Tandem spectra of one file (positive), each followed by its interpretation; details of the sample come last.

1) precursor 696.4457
87.045:6[C4H7O2+] 89.060:31[C4H9O2+] 117.090:3 131.070:5[C6H11O3+] 133.087:100[C6H13O3+] 134.090:9 175.101:6 177.114:59 178.119:4 221.139:7[C10H21O5+] 265.170:7 309.196:5 353.223:4 415.171:4 445.184:6 549.164:52 550.169:10 679.419:24 680.418:12 696.443:26[precursor]
Which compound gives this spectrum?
Best ion formula, uncertain: C30H66NO16+. This scan alone may not settle the call. Estimated probability 0.69. tR 3.6 min.

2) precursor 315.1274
105.034:34[C7H5O+] 106.038:3 107.050:5[C7H7O+] 133.066:4 149.061:100[C9H9O2+ loss of C9H10O3] 150.064:13
Best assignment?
[M+H]+ of C18H18O5; probably Diethylene glycol dibenzoate, O=C(OCCOCCOC(=O)c1ccccc1)c1ccccc1 or a near isomer. Estimated probability 0.89. tR 3.7 min.
Ranked candidates for C18H18O5 [M+H]+: Diethylene glycol dibenzoate, O=C(OCCOCCOC(=O)c1ccccc1)c1ccccc1 (0.48) | not listed (0.52)

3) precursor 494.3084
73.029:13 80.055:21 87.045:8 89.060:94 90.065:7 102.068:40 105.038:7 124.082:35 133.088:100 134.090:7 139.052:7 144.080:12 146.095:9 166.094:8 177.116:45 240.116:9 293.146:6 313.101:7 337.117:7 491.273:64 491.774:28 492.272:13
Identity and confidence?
Fragments with one fitting formula: 89.060 C4H9O2+, 87.045 C4H7O2+, 73.029 C3H5O2+. tR 3.9 min.

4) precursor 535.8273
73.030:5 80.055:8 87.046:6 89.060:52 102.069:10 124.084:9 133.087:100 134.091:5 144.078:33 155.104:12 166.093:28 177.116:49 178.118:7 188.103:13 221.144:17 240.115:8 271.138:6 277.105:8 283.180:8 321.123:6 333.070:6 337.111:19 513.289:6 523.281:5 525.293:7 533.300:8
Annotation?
Fragments with one fitting formula: 89.060 C4H9O2+, 73.030 C3H5O2+. tR 4.0 min.

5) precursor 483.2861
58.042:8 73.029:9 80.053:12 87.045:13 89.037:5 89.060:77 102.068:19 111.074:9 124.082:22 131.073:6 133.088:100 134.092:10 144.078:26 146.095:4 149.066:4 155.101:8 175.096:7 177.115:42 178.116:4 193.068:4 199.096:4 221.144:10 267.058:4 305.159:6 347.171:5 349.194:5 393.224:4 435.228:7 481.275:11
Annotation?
Fragments with one fitting formula: 89.060 C4H9O2+, 87.045 C4H7O2+, 73.029 C3H5O2+. tR 3.9 min.

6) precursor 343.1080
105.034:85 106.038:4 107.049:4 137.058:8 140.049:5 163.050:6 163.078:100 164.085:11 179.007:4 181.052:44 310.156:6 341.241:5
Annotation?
Mass differences fit C6H10O5 to 181.052. Formula candidates: C13H19N4O5S+, score 0.08. tR 3.8 min.

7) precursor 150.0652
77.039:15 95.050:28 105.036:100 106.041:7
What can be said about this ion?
Best ion formula, uncertain: C7H8N3O+. This scan alone may not settle the call. Some main peaks are unassigned, so the spectrum may be mixed. tR 3.7 min.

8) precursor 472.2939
58.043:9 73.027:8[C3H5O2+] 80.054:9 87.047:9 89.060:58[C4H9O2+] 90.064:6 102.068:19 124.083:17 133.087:100[C6H13O3+] 134.091:7 144.076:8 149.058:5[C9H9O2+] 155.100:7 166.095:4 177.115:39 178.109:6[C7H16NO4+] 179.006:4 189.047:4 197.094:4[C14H13O+] 221.144:5 233.082:6[C13H13O4+] 240.115:4 251.088:5 261.115:6 262.130:7[C11H20NO6+] 277.101:9 447.238:9 469.255:43 469.760:25 470.264:13
What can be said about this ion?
Best ion formula, uncertain: C24H42NO8+. This scan alone may not settle the call. Estimated probability 0.75. tR 3.9 min.

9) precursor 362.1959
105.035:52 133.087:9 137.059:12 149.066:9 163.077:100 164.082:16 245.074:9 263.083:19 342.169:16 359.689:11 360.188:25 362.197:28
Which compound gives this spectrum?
Formula candidates: C17H32NO5S+, score 0.12. tR 3.6 min.

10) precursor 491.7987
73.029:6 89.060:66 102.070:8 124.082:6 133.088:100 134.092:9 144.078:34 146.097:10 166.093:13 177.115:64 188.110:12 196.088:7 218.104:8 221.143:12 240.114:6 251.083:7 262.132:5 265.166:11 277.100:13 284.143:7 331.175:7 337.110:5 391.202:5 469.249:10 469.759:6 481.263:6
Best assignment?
Fragments with one fitting formula: 89.060 C4H9O2+, 73.029 C3H5O2+. tR 3.9 min.

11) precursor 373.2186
89.061:100[C4H9O2+] 102.068:19 111.072:28 123.046:18 133.053:18 133.087:48[C6H13O3+] 134.091:25 137.061:38[C8H9O2+] 149.062:76 161.062:24 177.112:53[C8H17O4+ loss of C11H16O3] 181.051:20[C9H9O4+ loss of C10H24O3] 253.091:21 258.095:20 283.102:23 311.096:19
What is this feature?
C19H33O7+; most likely C19H32O7 as [M+H]+. No structure assigned. This scan alone may not settle the call. Estimated probability 0.76. tR 3.6 min.

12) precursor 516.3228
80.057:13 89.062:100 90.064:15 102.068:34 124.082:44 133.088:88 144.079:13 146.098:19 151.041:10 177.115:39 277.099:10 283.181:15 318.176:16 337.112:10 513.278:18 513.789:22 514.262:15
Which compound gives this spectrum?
Best ion formula, uncertain: C26H46NO9+. This scan alone may not settle the call. tR 4.0 min.

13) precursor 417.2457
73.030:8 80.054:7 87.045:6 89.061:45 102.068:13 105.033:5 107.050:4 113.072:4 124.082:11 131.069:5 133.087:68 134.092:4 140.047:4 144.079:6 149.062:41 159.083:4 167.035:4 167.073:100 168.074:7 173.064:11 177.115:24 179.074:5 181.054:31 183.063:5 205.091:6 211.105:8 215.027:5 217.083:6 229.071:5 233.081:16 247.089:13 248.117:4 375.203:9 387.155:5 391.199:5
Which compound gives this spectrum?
Fragments with one fitting formula: 89.061 C4H9O2+, 87.045 C4H7O2+, 73.030 C3H5O2+. tR 3.7 min.

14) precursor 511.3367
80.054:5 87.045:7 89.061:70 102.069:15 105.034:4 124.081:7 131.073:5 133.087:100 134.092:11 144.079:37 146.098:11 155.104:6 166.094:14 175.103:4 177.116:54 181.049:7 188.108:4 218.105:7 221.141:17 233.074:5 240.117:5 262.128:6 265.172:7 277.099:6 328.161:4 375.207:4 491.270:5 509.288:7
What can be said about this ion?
Fragments with one fitting formula: 89.061 C4H9O2+, 87.045 C4H7O2+. tR 3.9 min.

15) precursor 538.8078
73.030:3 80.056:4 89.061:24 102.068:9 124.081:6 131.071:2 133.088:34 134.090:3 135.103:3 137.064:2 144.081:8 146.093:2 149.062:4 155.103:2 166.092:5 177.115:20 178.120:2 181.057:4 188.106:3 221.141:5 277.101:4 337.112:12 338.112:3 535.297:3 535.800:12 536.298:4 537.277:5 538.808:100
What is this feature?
Fragments with one fitting formula: 89.061 C4H9O2+, 73.030 C3H5O2+. tR 4.0 min.

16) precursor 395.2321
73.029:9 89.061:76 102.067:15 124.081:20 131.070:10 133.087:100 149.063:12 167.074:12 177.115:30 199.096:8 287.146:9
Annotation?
Reads as magnesium adduct ion (MgC18H33N3O5+). Estimated probability 0.52. tR 3.7 min.

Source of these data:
Species: Homo sapiens
Acquired on: maXis
Preparation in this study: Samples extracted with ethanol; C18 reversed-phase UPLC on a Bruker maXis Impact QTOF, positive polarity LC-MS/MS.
Clinical group: healthy late preterm infant
Material: skin swab
Method: C18 RP-UPLC maXis Impact positive mode
Keywords: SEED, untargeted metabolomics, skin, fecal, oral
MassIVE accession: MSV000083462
